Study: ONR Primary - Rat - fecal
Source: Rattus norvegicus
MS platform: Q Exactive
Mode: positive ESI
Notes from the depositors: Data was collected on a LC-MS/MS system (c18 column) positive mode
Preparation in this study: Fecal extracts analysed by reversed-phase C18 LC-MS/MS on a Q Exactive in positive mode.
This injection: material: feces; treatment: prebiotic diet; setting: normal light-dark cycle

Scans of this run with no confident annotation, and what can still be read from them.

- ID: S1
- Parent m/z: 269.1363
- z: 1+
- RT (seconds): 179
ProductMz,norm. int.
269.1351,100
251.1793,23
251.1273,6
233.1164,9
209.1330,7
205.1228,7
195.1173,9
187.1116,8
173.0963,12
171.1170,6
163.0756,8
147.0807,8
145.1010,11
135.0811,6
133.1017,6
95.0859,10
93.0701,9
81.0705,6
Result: Best ion formula, uncertain: C12H22NaO5+. Another ion of the same compound would help confirm this.

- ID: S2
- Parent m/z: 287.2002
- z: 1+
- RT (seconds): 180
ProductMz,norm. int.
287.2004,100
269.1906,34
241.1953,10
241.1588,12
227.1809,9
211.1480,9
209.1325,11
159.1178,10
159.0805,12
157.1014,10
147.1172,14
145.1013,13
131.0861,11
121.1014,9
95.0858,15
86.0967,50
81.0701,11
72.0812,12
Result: Precursor loses H2O to 269.1906, CH2O2 to 241.1953, C2H6O to 241.1588. Small ions: 157.1014 C12H13+, 147.1172 C11H15+, 145.1013 C11H13+, 131.0861 C10H11+, 121.1014 C9H13+, 95.0858 C7H11+, 86.0967 C5H12N+, 81.0701 C6H9+, 72.0812 C4H10N+.

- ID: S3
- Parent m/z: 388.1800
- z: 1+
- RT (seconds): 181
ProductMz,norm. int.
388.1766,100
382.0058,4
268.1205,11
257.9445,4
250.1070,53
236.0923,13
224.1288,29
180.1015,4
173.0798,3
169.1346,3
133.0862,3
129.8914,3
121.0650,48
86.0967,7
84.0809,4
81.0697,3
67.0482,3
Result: Small ions: 133.0862 C6H13O3+, 121.0650 C8H9O+, 86.0967 C5H12N+, 84.0809 C5H10N+, 81.0697 C6H9+.

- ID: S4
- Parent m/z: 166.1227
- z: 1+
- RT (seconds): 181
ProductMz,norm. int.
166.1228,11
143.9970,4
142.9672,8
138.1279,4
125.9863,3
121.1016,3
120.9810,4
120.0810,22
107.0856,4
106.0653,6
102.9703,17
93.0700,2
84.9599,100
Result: Best ion formula, uncertain: C10H16NO+. Some main peaks are unassigned, so the spectrum may be mixed.

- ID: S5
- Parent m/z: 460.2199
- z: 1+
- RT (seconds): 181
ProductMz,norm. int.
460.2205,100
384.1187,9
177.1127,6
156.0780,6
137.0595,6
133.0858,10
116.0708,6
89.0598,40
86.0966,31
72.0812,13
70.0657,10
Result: Best ion formula, uncertain: C25H31N3NaO4+. A better scan would help confirm this.
Peak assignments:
- m/z 460.2205 precursor
- m/z 156.0780 C9H11NNa+
- m/z 137.0595 C8H9O2+
- m/z 116.0708 C5H10NO2+
- m/z 86.0966 C5H12N+
- m/z 72.0812 C4H10N+
- m/z 70.0657 C4H8N+

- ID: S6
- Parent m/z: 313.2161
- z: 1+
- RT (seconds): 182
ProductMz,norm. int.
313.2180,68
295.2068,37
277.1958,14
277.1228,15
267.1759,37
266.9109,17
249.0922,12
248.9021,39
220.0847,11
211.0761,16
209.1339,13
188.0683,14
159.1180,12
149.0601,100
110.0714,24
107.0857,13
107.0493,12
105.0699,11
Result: Tentatively dydrogesterone, CC(=O)C1CCC2C3C=CC4=CC(=O)CCC4(C)C3CCC12C (C21H28O2, [M+H]+).
Chance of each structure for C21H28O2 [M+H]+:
- dydrogesterone, CC(=O)C1CCC2C3C=CC4=CC(=O)CCC4(C)C3CCC12C: 56%
- other: 44%
Peak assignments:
- m/z 313.2180 precursor
- m/z 295.2068 C21H27O+ loss of H2O
- m/z 277.1958 C21H25+ loss of 2 H2O
- m/z 159.1180 C12H15+
- m/z 149.0601 C9H9O2+
- m/z 107.0857 C8H11+
- m/z 107.0493 C7H7O+
- m/z 105.0699 C8H9+

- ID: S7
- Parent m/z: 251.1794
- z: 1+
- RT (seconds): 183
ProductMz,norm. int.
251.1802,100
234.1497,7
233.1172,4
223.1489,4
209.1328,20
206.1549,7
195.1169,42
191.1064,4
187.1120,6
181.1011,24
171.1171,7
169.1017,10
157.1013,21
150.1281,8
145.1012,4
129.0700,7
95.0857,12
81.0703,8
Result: Best ion formula, uncertain: C19H23+.
Peak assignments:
- m/z 251.1802 precursor
- m/z 223.1489 C17H19+ loss of C2H4
- m/z 209.1328 C16H17+ loss of C3H6
- m/z 195.1169 C15H15+ loss of C4H8
- m/z 181.1011 C14H13+ loss of C5H10
- m/z 171.1171 C13H15+ loss of C6H8
- m/z 169.1017 C13H13+ loss of C6H10
- m/z 157.1013 C12H13+ loss of C7H10
- m/z 145.1012 C11H13+
- m/z 129.0700 C10H9+
- m/z 95.0857 C7H11+
- m/z 81.0703 C6H9+

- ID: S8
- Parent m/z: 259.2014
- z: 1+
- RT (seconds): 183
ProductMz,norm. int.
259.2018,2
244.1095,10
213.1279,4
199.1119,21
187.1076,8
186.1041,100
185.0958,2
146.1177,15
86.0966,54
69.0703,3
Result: Likely formula C13H26N2O3 ([M+H]+, ion C13H27N2O3+). Some main peaks are unassigned, so the spectrum may be mixed.

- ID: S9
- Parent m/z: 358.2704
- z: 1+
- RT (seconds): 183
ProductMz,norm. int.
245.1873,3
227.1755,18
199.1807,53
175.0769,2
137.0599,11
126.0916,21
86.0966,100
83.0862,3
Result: Likely formula C18H35N3O4 ([M+H]+, ion C18H36N3O4+).
Chance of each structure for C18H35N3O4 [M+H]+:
- Leu-leu-leu, CC(C)CC(N)C(=O)NC(CC(C)C)C(=O)NC(CC(C)C)C(=O)O: 15%
- Ile-Ile-Ile, CCC(C)C(N)C(=O)NC(C(=O)NC(C(=O)O)C(C)CC)C(C)CC: 4%
- other: 81%
Peak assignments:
- m/z 227.1755 C12H23N2O2+
- m/z 199.1807 C11H23N2O+
- m/z 137.0599 C8H9O2+
- m/z 126.0916 C7H12NO+
- m/z 86.0966 C5H12N+

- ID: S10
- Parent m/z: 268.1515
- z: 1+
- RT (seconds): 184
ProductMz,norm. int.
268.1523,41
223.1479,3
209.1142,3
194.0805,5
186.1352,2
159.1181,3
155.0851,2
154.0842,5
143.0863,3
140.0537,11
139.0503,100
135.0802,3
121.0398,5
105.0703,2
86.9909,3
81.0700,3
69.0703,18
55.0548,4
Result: Ion formula C12H23NNaO4+; adduct and structure open. Another ion of the same compound would help confirm this. Some main peaks are unassigned, so the spectrum may be mixed.

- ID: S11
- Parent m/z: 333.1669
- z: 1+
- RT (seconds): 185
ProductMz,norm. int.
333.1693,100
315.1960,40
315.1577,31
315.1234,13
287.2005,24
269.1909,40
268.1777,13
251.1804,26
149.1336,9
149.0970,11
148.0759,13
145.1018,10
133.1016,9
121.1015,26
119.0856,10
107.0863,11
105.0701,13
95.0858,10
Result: Best ion formula, uncertain: C17H26NaO5+.

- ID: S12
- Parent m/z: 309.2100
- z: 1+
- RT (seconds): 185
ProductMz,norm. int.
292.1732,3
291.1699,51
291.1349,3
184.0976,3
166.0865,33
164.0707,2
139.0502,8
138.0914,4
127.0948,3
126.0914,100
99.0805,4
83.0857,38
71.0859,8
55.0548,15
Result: Small ions: 83.0857 C6H11+, 71.0859 C5H11+, 55.0548 C4H7+.

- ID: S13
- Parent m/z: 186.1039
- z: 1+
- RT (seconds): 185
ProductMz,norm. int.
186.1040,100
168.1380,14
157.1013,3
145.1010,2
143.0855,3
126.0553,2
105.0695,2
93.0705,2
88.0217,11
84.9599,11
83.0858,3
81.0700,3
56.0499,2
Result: Small ions: 157.1013 C12H13+, 145.1010 C11H13+, 143.0855 C11H11+, 105.0695 C8H9+, 93.0705 C7H9+, 83.0858 C6H11+, 81.0700 C6H9+, 56.0499 C3H6N+.

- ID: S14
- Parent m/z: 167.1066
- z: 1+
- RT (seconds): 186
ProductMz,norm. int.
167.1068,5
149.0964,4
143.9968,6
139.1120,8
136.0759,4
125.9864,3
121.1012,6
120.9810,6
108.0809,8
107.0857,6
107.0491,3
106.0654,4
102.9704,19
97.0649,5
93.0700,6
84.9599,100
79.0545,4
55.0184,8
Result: Ion formula C10H15O2+; adduct and structure open. Some main peaks are unassigned, so the spectrum may be mixed.

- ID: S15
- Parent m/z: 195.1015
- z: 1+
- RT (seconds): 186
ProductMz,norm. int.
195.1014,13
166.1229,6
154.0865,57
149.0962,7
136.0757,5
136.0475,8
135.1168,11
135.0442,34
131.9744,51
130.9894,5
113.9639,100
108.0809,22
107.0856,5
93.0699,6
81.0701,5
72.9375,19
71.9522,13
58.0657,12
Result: Best ion formula, uncertain: C11H15O3+. Some main peaks are unassigned, so the spectrum may be mixed.
